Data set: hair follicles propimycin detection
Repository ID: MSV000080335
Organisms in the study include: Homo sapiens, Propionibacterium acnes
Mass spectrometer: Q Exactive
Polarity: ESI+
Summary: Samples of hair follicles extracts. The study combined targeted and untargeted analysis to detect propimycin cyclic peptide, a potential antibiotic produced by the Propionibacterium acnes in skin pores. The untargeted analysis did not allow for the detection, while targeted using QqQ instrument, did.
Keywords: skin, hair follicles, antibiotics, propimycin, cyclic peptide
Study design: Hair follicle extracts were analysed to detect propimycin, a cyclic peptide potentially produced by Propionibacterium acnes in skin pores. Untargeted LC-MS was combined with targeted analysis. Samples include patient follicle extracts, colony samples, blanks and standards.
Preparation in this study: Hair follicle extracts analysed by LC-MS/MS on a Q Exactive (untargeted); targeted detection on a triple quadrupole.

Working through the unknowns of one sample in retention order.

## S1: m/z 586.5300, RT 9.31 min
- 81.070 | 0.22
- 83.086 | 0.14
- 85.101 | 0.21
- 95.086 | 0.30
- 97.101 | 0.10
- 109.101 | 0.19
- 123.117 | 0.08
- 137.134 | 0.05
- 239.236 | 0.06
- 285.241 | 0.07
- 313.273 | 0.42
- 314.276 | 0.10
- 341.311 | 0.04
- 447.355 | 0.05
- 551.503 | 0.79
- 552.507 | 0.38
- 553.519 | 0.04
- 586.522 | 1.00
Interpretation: Fragments with one fitting formula: 109.101 C8H13+, 97.101 C7H13+, 95.086 C7H11+, 85.101 C6H13+, 83.086 C6H11+, 81.070 C6H9+. Formula: undetermined. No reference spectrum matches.

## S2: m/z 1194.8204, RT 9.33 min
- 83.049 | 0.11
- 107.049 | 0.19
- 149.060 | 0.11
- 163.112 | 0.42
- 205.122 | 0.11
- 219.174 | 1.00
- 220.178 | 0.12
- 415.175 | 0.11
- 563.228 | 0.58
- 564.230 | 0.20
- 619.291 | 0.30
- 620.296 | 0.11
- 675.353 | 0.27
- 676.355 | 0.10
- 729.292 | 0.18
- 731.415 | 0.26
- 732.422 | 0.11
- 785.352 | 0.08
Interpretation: [M+NH4]+ of C73H108O12, probably Antioxidant 1010, CC(C)(C)c1cc(CCC(=O)OCC(COC(=O)CCc2cc(C(C)(C)C)c(O)c(C(C)(C)C)c2)(COC(=O)CCc2cc(C(C)(C)C)c(O)c(C(C)(C)C)c2)COC(=O)CCc2cc(C(C)(C)C)c(O)c(C(C)(C)C)c2)cc(C(C)(C)C)c1O. (p = 0.83).
Peak formulas, by exact mass: 83.049 C5H7O+; 107.049 C7H7O+ hydroxybenzyl; 149.060 C9H9O2+; 163.112 C11H15O+; 205.122 C13H17O2+; 219.174 C15H23O+ (*Cc1cc(C(C)(C)C)c(O)c(C(C)(C)C)c1); 415.175 C23H27O7+; 675.353 C40H51O9+; 729.292 C41H45O12+; 731.415 C44H59O9+; 785.352 C45H53O12+
Ranked candidates for C73H108O12 [M+NH4]+: Antioxidant 1010, CC(C)(C)c1cc(CCC(=O)OCC(COC(=O)CCc2cc(C(C)(C)C)c(O)c(C(C)(C)C)c2)(COC(=O)CCc2cc(C(C)(C)C)c(O)c(C(C)(C)C)c2)COC(=O)CCc2cc(C(C)(C)C)c(O)c(C(C)(C)C)c2)cc(C(C)(C)C)c1O 0.83; none of these 0.17

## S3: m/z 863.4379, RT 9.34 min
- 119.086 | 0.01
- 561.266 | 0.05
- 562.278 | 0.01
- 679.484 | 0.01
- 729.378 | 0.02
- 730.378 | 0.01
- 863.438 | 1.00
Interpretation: Tentative composition C43H68NaO16+. This scan alone may not settle the call. (p = 0.76).
Peak formulas, by exact mass: 119.086 C9H11+; 561.266 C28H42NaO10+; 863.438 precursor

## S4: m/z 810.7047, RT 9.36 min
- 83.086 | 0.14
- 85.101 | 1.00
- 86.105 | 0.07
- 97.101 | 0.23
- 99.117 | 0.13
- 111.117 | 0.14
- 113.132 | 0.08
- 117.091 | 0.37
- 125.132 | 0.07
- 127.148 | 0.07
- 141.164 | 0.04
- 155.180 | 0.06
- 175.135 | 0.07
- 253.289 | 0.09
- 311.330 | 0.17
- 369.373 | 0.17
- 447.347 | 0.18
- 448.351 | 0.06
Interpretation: Ion C45H96NO10+, likely [M+NH4]+ of C45H92O10; structure open. (p = 0.86).
Peak formulas, by exact mass: 83.086 C6H11+; 85.101 C6H13+; 97.101 C7H13+; 99.117 C7H15+; 111.117 C8H15+; 113.132 C8H17+; 117.091 C6H13O2+; 125.132 C9H17+; 127.148 C9H19+; 141.164 C10H21+; 155.180 C11H23+; 253.289 C18H37+; 311.330 C21H43O+; 369.373 C24H49O2+
Ranked candidates for C45H92O10 [M+NH4]+: CCCCCCCCCCCCCCCCCCOCC(C)OCC(C)OCC(C)OCC(C)OCC(C)OCC(C)OCC(C)OCC(C)OCC(C)O (in silico) 0.15; CCCCCCCCCCCCCCCCCCOC(C)COC(C)COC(C)COC(C)COC(C)COC(C)COC(C)COC(C)COC(C)CO 0.08; none of these 0.77

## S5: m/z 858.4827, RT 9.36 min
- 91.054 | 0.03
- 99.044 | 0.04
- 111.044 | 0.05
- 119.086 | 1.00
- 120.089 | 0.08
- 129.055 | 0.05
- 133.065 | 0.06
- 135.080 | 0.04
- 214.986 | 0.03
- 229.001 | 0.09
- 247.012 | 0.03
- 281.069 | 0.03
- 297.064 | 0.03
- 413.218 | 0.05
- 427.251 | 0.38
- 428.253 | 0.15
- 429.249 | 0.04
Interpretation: Tentative composition C43H72NO16+. This ion alone may not settle the call. (p = 0.73).
Peak formulas, by exact mass: 111.044 C6H7O2+; 119.086 C9H11+; 129.055 C6H9O3+; 133.065 C9H9O+; 413.218 C21H33O8+

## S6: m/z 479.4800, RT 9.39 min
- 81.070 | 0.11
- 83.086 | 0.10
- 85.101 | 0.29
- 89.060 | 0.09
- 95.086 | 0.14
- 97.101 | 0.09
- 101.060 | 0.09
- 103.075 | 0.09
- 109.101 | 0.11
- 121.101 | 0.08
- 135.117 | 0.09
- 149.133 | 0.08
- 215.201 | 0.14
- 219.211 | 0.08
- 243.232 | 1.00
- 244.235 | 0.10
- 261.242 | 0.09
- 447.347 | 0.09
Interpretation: Tentative composition C32H63O2+. This scan alone may not settle the call. (p = 0.69).
Peak formulas, by exact mass: 81.070 C6H9+; 83.086 C6H11+; 85.101 C6H13+; 95.086 C7H11+; 97.101 C7H13+; 101.060 C5H9O2+; 103.075 C5H11O2+; 109.101 C8H13+; 149.133 C11H17+; 215.201 C13H27O2+; 219.211 C16H27+; 243.232 C15H31O2+
Ranked candidates for C32H62O2 [M+H]+: 1-O-hexadecyl (9Z)-hexadecenoate, CCCCCCC=CCCCCCCCC(=O)OCCCCCCCCCCCCCCCC 0.26; 13-methylpentadecyl (Z)-hexadec-9-enoate, CCCCCCC=CCCCCCCCC(=O)OCCCCCCCCCCCCC(C)CC 0.03; none of these 0.71

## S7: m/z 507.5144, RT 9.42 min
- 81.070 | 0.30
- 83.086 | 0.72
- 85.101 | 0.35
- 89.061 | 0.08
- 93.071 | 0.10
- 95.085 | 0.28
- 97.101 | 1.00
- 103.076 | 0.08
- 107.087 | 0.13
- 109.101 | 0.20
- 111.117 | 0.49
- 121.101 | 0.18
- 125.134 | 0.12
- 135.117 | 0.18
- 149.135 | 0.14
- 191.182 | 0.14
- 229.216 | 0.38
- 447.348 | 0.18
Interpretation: Ion C34H67O2+, likely [M+H]+ of C34H66O2; structure open. (p = 0.71).
Peak formulas, by exact mass: 81.070 C6H9+; 83.086 C6H11+; 85.101 C6H13+; 93.071 C7H9+; 95.085 C7H11+; 97.101 C7H13+; 103.076 C5H11O2+; 107.087 C8H11+; 109.101 C8H13+; 111.117 C8H15+; 229.216 C14H29O2+
Ranked candidates for C34H66O2 [M+H]+: CCCCCCCCC=CCCCCCC(=O)OCCCCCCCCCCCCCCCCCC (in silico) 0.13; none of these 0.87

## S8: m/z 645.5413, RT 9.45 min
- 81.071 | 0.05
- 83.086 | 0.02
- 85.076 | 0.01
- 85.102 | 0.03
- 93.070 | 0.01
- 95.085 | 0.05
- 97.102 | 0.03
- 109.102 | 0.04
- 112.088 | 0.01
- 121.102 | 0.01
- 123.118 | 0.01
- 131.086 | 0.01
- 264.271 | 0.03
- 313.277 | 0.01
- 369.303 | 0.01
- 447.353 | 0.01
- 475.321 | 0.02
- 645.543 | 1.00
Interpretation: Fragments with one fitting formula: 131.086 C10H11+, 109.102 C8H13+, 97.102 C7H13+, 95.085 C7H11+, 93.070 C7H9+, 85.102 C6H13+, 85.076 C4H9N2+, 83.086 C6H11+, 81.071 C6H9+. Formula: undetermined. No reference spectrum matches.
